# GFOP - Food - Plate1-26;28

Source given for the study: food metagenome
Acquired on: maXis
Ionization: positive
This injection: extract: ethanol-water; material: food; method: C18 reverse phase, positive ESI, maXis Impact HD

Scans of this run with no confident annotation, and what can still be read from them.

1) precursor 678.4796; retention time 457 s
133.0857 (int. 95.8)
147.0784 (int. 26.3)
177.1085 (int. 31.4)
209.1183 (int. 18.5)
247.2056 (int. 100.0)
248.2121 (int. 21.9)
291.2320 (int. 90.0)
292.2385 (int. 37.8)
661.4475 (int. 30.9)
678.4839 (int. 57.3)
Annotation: No confident formula. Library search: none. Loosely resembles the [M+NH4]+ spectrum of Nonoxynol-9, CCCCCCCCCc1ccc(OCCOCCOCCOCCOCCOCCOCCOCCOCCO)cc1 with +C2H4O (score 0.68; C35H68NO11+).

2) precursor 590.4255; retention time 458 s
89.0606 (int. 48.9)
121.0644 (int. 25.9) (C8H9O+)
133.0862 (int. 68.8)
165.0898 (int. 25.4) (C10H13O2+)
177.1118 (int. 19.6)
209.1169 (int. 23.3) (C12H17O3+)
247.2060 (int. 95.7) (C17H27O+)
291.2323 (int. 100.0) (C19H31O2+)
292.2355 (int. 24.5)
573.4026 (int. 38.5) (C31H57O9+ (loss of NH3))
Annotation: Tentatively CCCCCCCCCc1ccc(OCCOCCOCCOCCOCCOCCOCCOCCO)cc1 or a related isomer (C31H56O9, [M+NH4]+). Estimated probability 0.52.
Chance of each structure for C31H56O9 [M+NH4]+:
CCCCCCC(C)(C)c1ccc(OCCOCCOCCOCCOCCOCCOCCOCCO)cc1 (0.19)
CCCCCCCCCc1ccc(OCCOCCOCCOCCOCCOCCOCCOCCO)cc1 (0.19)
none of these (0.62)

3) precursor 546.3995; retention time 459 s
89.0592 (int. 35.0)
121.0638 (int. 42.7) (C8H9O+)
133.0860 (int. 70.5)
147.0793 (int. 24.5) (C10H11O+)
165.0903 (int. 38.3) (C10H13O2+)
177.1110 (int. 23.3)
247.2037 (int. 100.0)
291.2303 (int. 83.1) (C19H31O2+)
403.2318 (int. 43.1) (C20H35O8+ (loss of C9H21N))
529.3688 (int. 23.4)
Annotation: Ion formula C29H56NO8+; adduct and structure open. Estimated probability 1.00.

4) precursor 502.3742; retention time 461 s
89.0603 (int. 39.7)
121.0636 (int. 45.8)
133.0859 (int. 45.9)
165.0892 (int. 48.7)
177.1149 (int. 18.5)
209.1153 (int. 20.6)
247.2044 (int. 100.0) (C17H27O+)
248.2046 (int. 13.1)
291.2319 (int. 51.1)
359.2058 (int. 56.5) (C18H31O7+ (loss of C9H21N))
Annotation: Tentatively CCCCCCCCCc1ccc(OCCOCCOCCOCCOCCOCCO)cc1 or a related isomer (C27H48O7, [M+NH4]+). Estimated probability 0.51.
Chance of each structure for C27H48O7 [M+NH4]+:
CCCCCCCCCc1ccc(OCCOCCOCCOCCOCCOCCO)cc1 (0.37)
CCCCCCC(C)(C)c1ccc(OCCOCCOCCOCCOCCOCCO)cc1 (0.29)
CCC(C)CCC(CC)c1ccc(OCCOCCOCCOCCOCCOCCO)cc1 (0.04)
none of these (0.30)

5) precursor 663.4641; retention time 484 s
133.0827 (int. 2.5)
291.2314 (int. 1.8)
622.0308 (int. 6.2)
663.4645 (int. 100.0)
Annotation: Ion formula probably C33H68NaO11+. This ion alone may not settle the call.

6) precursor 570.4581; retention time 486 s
89.0596 (int. 52.8) (C4H9O2+)
133.0847 (int. 100.0)
134.0897 (int. 11.6)
177.1137 (int. 29.5) (C11H15NO+•)
178.1150 (int. 11.5)
221.1428 (int. 7.5)
371.2271 (int. 61.9) (C16H35O9+ (loss of C13H29N))
Annotation: Ion formula C29H64NO9+; adduct and structure open. Estimated probability 0.97.

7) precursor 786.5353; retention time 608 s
157.1220 (int. 1.8) (C9H17O2+)
184.0715 (int. 4.1)
186.1281 (int. 2.2) (C13H16N+)
331.2122 (int. 1.9)
389.2500 (int. 3.6)
447.2950 (int. 2.6)
505.3329 (int. 3.2) (C29H48NO4P+•)
563.3828 (int. 3.6)
621.4158 (int. 2.7)
786.5388 (int. 100.0) (C44H78NNaO7P+ precursor)
Annotation: Ion formula probably C44H78NNaO7P+. This ion alone may not settle the call. Estimated probability 0.63.

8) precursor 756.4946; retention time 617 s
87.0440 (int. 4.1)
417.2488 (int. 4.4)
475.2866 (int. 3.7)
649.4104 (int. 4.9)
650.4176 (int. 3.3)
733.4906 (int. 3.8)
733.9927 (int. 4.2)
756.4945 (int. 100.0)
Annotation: Ion formula probably C40H70NO12+. This scan alone may not settle the call.

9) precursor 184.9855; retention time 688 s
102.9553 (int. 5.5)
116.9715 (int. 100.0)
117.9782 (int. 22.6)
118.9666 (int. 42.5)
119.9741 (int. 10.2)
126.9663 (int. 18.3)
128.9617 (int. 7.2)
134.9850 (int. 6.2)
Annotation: Likely inorganic or metal-containing ion. Estimated probability 0.80.

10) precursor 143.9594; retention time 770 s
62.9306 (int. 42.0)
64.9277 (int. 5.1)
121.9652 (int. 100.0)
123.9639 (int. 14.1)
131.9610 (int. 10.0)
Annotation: Likely inorganic or metal-containing ion. Estimated probability 0.80.
